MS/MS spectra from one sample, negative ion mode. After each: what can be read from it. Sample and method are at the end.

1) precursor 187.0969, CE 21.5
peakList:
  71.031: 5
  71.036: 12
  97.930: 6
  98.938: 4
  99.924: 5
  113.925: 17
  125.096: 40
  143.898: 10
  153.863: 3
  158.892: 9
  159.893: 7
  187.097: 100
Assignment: Likely inorganic or metal-containing ion. This scan alone may not settle the call. Estimated probability 0.78. Elutes at 39.6 min.

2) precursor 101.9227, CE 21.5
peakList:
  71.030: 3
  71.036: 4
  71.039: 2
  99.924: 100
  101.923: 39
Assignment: Likely inorganic or metal-containing ion. This scan alone may not settle the call. Estimated probability 0.78. The spectrum may be mixed. Elutes at 39.6 min.

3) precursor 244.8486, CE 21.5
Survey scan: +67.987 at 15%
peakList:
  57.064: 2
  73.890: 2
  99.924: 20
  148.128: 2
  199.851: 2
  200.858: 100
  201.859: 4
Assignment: Likely inorganic or metal-containing ion. This scan alone may not settle the call. Estimated probability 0.78. Elutes at 39.6 min.

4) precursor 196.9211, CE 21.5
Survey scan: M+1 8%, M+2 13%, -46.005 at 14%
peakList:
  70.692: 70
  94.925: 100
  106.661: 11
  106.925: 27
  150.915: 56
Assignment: Likely inorganic or metal-containing ion. This scan alone may not settle the call. Estimated probability 0.78. Elutes at 39.6 min.

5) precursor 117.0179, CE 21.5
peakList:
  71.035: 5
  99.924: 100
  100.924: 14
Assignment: Likely inorganic or metal-containing ion. This scan alone may not settle the call. Estimated probability 0.78. The spectrum may be mixed. Elutes at 39.6 min.

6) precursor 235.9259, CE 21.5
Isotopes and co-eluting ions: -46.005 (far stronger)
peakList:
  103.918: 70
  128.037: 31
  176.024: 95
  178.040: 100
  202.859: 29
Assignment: Likely inorganic or metal-containing ion. This scan alone may not settle the call. Estimated probability 0.78. Elutes at 39.6 min.

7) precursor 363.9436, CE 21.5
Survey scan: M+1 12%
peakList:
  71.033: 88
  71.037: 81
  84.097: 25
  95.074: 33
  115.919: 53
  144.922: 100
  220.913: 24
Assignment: Likely inorganic or metal-containing ion. This scan alone may not settle the call. Estimated probability 0.78. Elutes at 39.7 min.

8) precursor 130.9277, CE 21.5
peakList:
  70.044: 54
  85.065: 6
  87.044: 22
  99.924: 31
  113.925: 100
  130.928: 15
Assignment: Likely inorganic or metal-containing ion. Estimated probability 0.80. Elutes at 39.7 min.

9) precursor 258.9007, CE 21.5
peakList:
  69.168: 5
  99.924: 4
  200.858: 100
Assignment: Likely inorganic or metal-containing ion. This scan alone may not settle the call. Estimated probability 0.78. Elutes at 39.7 min.

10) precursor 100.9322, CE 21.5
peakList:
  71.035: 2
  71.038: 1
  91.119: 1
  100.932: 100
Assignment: Likely inorganic or metal-containing ion. This scan alone may not settle the call. Estimated probability 0.78. Elutes at 39.7 min.

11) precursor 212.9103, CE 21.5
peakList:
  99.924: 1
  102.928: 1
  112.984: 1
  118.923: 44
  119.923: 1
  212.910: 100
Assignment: Likely inorganic or metal-containing ion. Estimated probability 0.80. Elutes at 39.7 min.

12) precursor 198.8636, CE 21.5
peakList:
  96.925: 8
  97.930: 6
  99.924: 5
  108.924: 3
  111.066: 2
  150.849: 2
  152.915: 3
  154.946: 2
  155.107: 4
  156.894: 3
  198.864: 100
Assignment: Likely inorganic or metal-containing ion. Estimated probability 0.80. Elutes at 39.7 min.

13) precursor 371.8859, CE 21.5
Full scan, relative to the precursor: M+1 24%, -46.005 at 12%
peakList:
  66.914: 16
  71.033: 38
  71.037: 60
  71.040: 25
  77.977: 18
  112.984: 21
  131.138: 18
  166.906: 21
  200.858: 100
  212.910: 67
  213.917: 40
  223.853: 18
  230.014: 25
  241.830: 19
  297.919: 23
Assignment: Likely inorganic or metal-containing ion. Estimated probability 0.80. Elutes at 39.7 min.

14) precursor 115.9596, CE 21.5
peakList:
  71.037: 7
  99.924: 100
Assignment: Likely inorganic or metal-containing ion. This scan alone may not settle the call. Estimated probability 0.78. The spectrum may be mixed. Elutes at 39.7 min.

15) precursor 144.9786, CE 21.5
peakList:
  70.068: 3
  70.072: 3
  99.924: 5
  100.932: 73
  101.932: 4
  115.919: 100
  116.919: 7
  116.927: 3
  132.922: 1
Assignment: Likely inorganic or metal-containing ion. Estimated probability 0.80. The spectrum may be mixed. Elutes at 39.7 min.

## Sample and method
Organism or sample type: Solanum lycopersicum
MS platform: Thermo Q Exactive Plus Orbitrap
Material: roots
Method: C30 reversed phase, negative mode
Treatment: control (no waterlogging)
Strain: Moneymaker
Extract: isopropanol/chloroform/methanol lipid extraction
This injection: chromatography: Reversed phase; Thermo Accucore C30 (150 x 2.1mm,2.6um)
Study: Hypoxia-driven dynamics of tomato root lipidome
